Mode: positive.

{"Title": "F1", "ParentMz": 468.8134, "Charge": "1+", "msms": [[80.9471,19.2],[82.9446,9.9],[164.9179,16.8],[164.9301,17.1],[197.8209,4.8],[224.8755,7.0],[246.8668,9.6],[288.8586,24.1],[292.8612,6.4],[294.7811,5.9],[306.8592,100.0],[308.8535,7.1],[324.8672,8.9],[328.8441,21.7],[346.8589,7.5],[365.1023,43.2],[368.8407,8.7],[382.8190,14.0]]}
Likely inorganic or metal-containing ion. Confidence 0.65. Retention time: 0.6 min.

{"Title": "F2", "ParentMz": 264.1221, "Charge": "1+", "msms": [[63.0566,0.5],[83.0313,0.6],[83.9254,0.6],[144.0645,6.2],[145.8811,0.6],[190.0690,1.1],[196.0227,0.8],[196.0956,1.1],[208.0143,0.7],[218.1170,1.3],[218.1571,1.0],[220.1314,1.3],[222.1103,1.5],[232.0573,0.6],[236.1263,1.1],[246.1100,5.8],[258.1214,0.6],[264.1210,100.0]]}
C14H18NO4+; most likely C14H17NO4 as [M+H]+. No structure assigned. Confidence 0.70. Retention time: 0.7 min.
Peak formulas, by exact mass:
- 144.0645: C6H10NO3+ loss of C8H8O
- 196.0956: C10H14NO3+ loss of C4H4O
- 220.1314: C13H18NO2+ loss of CO2
- 222.1103: C12H16NO3+ loss of C2H2O
- 236.1263: C13H18NO3+ loss of CO
- 246.1100: C14H16NO3+ loss of H2O
- 264.1210: C14H18NO4+ (precursor)
Ranked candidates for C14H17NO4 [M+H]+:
- 2-morpholin-4-yl-4-oxo-4-phenylbutanoic acid, O=C(CC(C(=O)O)N1CCOCC1)c1ccccc1 0.16
- none of these 0.84

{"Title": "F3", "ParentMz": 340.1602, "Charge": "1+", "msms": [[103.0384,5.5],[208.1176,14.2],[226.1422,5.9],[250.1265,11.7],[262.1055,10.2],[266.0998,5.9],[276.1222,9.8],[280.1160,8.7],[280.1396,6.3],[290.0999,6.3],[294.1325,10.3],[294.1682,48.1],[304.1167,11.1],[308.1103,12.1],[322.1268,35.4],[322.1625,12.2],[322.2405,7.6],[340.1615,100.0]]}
Precursor loses C5H8O4 to 208.1176. Small ions: 103.0384 C4H7O3+. Formula: undetermined. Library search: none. Retention time: 3.6 min.

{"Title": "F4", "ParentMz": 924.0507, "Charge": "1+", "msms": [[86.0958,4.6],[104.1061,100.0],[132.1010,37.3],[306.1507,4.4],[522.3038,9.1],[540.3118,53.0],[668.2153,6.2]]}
Small ions: 132.1010 C6H14NO2+, 104.1061 C5H14NO+. Possible markers: 104.1061 (choline). Formula: undetermined. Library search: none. Retention time: 8.1 min.

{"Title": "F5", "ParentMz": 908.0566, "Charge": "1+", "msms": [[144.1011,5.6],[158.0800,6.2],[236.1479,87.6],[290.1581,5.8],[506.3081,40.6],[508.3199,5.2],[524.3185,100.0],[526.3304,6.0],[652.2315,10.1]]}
Small ions: 158.0800 C7H12NO3+, 144.1011 C7H14NO2+. Formula: undetermined. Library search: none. Retention time: 8.2 min.

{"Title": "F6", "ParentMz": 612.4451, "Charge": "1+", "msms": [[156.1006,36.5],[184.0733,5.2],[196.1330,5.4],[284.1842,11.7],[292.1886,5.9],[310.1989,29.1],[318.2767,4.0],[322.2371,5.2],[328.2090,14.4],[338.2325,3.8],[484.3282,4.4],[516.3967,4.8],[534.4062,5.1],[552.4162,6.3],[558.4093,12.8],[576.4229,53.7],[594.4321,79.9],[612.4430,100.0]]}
Best ion formula, uncertain: C34H62NO8+. Confidence 0.58. Retention time: 8.4 min.
Peak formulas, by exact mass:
- 156.1006: C8H14NO2+
- 284.1842: C15H26NO4+
- 292.1886: C17H26NO3+
- 310.1989: C17H28NO4+
- 318.2767: C21H36NO+
- 328.2090: C17H30NO5+
- 576.4229: C34H58NO6+ loss of 2 H2O
- 594.4321: C34H60NO7+ loss of H2O
- 612.4430: C34H62NO8+ (precursor)

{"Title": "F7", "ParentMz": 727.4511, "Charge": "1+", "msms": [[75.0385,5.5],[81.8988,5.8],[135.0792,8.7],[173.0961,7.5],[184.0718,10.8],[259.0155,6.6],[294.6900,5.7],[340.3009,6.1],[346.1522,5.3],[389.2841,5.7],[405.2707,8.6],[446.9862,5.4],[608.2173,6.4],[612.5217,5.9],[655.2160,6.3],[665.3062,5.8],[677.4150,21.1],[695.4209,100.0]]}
Precursor loses CH4O to 695.4209. Small ions: 135.0792 C9H11O+. Formula: undetermined. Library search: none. Retention time: 8.5 min.

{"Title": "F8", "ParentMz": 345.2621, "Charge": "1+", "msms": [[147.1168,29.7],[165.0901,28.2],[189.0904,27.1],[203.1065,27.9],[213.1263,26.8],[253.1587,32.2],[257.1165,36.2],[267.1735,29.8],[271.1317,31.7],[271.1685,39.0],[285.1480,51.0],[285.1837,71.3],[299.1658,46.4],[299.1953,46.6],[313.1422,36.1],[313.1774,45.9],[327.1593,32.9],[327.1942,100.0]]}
Best ion formula, uncertain: C19H37O5+. This ion alone may not settle the call. Retention time: 8.6 min.

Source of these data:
Source given for the study: environmental samples
Mass spectrometer: LTQ Orbitrap Elite
Study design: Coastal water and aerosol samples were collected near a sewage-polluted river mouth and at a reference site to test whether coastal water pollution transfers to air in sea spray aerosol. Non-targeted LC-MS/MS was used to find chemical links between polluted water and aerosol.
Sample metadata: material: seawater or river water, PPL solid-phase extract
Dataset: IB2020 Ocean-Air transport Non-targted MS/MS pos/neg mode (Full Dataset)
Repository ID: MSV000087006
